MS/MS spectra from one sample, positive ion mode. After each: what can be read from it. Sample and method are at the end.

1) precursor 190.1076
55.0530;129 C4H7+, 70.0295;1000 C3H4NO+, 74.0243;907 C2H4NO2+, 74.0602;264 C3H8NO+, 75.0274;101, 85.0291;120 C4H5O2+, 91.0538;300 C7H7+ loss of CH9NO4, 99.0045;264, 102.0518;139, 104.9658;99
Interpretation: Tentative composition C8H16NO4+. Class: Carboxylic acids and derivatives. Estimated probability 0.83. Eluted at 3.7 min.

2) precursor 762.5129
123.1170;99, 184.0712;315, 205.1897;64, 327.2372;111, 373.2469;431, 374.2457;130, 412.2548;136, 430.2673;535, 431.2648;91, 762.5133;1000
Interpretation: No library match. No confident formula. Small ions: 123.1170 C9H15+. Eluted at 3.7 min.

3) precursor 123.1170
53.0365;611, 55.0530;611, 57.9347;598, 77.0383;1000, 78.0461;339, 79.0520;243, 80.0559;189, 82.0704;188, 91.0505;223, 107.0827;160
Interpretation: Tentative composition C9H15+. Possibly formed in the source. Some main peaks are unassigned, so the spectrum may be mixed. Eluted at 3.8 min.

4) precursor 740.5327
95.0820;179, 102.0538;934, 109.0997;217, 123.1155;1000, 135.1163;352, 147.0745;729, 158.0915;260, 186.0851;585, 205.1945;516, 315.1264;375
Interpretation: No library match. No confident formula. Small ions: 102.0538 C4H8NO2+. Eluted at 3.8 min.

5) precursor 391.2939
70.0654;1000 C4H8N+, 71.0681;68, 81.0700;68 C6H9+, 93.0698;100 C7H9+, 95.0863;82 C7H11+, 123.1177;167 C9H15+, 135.1172;53 C10H15+, 142.0864;145 C7H12NO2+, 144.1017;410 C7H14NO2+, 149.1317;74 C11H17+
Interpretation: Tentative composition C23H39N2O3+. Estimated probability 0.51. Eluted at 3.8 min.

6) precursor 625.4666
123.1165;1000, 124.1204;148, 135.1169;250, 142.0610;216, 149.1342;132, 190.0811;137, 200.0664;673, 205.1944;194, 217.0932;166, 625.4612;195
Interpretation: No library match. No confident formula. Small ions: 135.1169 C10H15+. Eluted at 3.9 min.

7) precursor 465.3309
81.0705;165 C6H9+, 89.0598;138, 109.1014;163 C8H13+, 123.1174;327 C9H15+, 130.0865;233 C6H12NO2+, 135.1170;172 C10H15+, 142.0872;253 C7H12NO2+, 188.0898;152 C8H14NO4+, 216.1227;1000 C10H18NO4+, 217.1272;206
Interpretation: Tentative composition C26H45N2O5+. Estimated probability 0.69. Eluted at 4.0 min.

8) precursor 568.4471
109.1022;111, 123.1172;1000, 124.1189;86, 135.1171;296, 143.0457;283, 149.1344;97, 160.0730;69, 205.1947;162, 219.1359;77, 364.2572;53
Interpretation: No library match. No confident formula. Small ions: 135.1171 C10H15+, 123.1172 C9H15+, 109.1022 C8H13+. Eluted at 4.1 min.

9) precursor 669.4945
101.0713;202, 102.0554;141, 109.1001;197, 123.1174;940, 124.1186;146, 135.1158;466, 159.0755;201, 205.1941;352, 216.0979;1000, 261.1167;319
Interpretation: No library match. No confident formula. Small ions: 123.1174 C9H15+, 102.0554 C4H8NO2+, 101.0713 C4H9N2O+. Eluted at 4.1 min.

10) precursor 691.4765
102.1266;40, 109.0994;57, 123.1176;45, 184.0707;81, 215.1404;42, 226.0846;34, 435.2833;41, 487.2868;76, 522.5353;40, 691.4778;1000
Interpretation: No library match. No confident formula. Small ions: 123.1176 C9H15+, 102.1266 C6H16N+. Eluted at 4.1 min.

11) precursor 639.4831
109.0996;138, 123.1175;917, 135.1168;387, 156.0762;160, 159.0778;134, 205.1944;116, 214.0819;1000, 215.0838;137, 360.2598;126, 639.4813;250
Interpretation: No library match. No confident formula. Small ions: 135.1168 C10H15+, 123.1175 C9H15+. Eluted at 4.2 min.

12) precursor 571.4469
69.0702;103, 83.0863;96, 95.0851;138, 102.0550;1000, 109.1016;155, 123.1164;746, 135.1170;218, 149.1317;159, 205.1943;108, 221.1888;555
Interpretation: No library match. Formula candidates: C35H59N2O4+, score 0.13. Small ions: 135.1170 C10H15+, 109.1016 C8H13+, 102.0550 C4H8NO2+, 83.0863 C6H11+, 69.0702 C5H9+. Eluted at 4.2 min.

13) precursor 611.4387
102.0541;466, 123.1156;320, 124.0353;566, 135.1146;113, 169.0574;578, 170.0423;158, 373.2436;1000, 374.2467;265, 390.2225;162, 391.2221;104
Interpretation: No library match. No confident formula. Small ions: 102.0541 C4H8NO2+. Eluted at 4.3 min.

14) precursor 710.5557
109.1022;229 C8H13+, 123.1170;1000 C9H15+, 124.1209;86, 135.1171;365 C10H15+, 149.1329;76 C11H17+, 195.0765;262, 205.1953;506 C15H25+, 206.2019;70, 212.1022;123, 240.0964;436
Interpretation: Tentative composition C41H76NO8+. Estimated probability 0.51. Eluted at 4.3 min.

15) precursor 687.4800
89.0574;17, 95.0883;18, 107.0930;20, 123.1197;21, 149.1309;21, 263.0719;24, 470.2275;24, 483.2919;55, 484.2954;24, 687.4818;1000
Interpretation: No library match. No confident formula. Eluted at 4.4 min.

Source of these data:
Organism listed for the study: Marine sponges, algae and tunicates
Study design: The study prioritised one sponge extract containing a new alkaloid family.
Material: marine sponge n-BuOH extract
Extract: n-BuOH partition of EtOH extract
Method: UPLC-QTOF MS/MS, Agilent 6545
Project: Marine Specimens Lab
